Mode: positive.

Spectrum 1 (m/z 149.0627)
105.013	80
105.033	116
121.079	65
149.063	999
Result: Best ion formula, uncertain: C6H13O2S+. Observed at 5.1 min.

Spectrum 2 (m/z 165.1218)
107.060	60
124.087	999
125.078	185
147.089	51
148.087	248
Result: C9H14N3+; most likely C9H13N3 as [M+H]+. No structure assigned. What was isolated is the M+1 isotope of that ion. Observed at 9.0 min.

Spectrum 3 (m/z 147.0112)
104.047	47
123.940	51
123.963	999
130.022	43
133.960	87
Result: Reads as inorganic or metal-containing ion. Observed at 9.2 min.

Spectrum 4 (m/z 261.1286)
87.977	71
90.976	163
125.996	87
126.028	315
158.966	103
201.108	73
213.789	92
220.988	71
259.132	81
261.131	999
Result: Neutral losses: C2H4O2 to 201.108. Observed at 10.1 min.

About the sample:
MS platform: impact
Run type: blank
Method: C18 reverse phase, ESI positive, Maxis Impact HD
Title: Malawi Legume Study
